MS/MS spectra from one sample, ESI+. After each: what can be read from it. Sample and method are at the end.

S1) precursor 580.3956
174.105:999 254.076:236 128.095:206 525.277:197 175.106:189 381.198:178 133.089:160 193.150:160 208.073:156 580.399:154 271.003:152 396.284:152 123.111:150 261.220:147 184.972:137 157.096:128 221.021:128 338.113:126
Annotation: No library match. Candidate ion formulas, none certain: C31H54N3O7+, score 0.12. Retention time: 362 s.

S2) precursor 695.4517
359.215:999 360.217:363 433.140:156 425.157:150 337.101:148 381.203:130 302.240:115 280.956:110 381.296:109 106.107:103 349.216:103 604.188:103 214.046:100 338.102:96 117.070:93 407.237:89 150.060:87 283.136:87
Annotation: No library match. No formula scored well. Low-mass fragments fit 117.070 C9H9+. Retention time: 361 s.

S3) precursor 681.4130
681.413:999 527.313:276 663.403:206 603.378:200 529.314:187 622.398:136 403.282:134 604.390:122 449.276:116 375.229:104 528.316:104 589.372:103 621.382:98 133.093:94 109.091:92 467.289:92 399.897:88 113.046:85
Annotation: Best ion formula, uncertain: C42H58NaO6+. The call may need more than this one scan. Retention time: 473 s.

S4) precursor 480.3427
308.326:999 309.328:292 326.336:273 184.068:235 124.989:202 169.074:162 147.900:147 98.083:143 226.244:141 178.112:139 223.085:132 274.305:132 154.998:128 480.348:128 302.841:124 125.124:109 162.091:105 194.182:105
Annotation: Best ion formula, uncertain: C24H51NO6P+. This scan alone may not settle the call. Retention time: 428 s.

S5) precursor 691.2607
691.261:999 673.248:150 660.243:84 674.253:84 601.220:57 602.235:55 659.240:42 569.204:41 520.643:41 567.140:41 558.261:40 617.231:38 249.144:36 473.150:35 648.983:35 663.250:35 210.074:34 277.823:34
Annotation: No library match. Candidate ion formulas, none certain: C35H39N4O11+, score 0.17. Neutral losses: H2O to 673.248. Retention time: 303 s.

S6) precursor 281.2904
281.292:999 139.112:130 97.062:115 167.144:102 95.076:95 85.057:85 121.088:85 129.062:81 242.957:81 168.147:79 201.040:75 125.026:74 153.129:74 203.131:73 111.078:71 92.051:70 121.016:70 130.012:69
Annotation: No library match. No formula scored well. Retention time: 366 s.

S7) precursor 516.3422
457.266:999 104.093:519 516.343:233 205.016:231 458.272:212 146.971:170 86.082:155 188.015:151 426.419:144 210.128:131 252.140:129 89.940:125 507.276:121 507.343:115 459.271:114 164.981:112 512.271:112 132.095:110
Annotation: Best ion formula, uncertain: C25H52NNaO6P+. This scan alone may not settle the call. Retention time: 413 s.

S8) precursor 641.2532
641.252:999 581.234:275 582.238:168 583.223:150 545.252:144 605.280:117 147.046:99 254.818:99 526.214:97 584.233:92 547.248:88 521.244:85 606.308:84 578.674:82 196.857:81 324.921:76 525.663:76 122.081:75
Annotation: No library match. No formula scored well. Neutral losses: HCl to 605.280, C2H4O2 to 581.234. Low-mass fragments fit 122.081 C4H12NO3+. Retention time: 572 s.

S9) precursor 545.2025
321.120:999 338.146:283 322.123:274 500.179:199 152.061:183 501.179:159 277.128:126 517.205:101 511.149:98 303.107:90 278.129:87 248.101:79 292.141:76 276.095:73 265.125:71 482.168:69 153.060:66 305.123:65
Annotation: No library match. No formula scored well. Neutral losses: CO to 517.205, CH3NO to 500.179. Retention time: 201 s.

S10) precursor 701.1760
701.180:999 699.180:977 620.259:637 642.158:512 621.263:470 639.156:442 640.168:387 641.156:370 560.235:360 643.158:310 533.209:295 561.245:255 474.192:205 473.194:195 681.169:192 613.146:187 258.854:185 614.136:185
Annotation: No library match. No formula scored well. Neutral losses: HF to 681.169, C2H4O2 to 641.156. Retention time: 537 s.

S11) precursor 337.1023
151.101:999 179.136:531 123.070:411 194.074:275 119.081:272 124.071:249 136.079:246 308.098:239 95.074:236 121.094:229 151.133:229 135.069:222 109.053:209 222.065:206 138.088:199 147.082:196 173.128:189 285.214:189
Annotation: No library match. No formula scored well. Retention time: 437 s.

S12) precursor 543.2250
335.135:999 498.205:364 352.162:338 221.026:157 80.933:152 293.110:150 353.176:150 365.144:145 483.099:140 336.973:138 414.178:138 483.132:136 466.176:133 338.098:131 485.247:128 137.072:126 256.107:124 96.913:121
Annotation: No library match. No formula scored well. Neutral losses: CH3NO to 498.205. Retention time: 233 s.

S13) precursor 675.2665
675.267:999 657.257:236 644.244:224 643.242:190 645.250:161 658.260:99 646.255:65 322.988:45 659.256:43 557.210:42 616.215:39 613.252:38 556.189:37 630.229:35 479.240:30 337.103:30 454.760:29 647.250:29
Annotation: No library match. Candidate ion formulas, none certain: C32H40FN4O11+, score 0.85; C35H39N4O10+, score 0.14. The first would be C32H39FN4O11 as [M+H]+. Neutral losses: H2O to 657.257, CH4O to 643.242. Retention time: 313 s.

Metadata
Sample origin: Porites
Mass spectrometer: maXis
Study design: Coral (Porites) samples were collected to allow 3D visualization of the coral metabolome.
This injection: material: coral tissue
Project: 3D Coral Metabolomics
MassIVE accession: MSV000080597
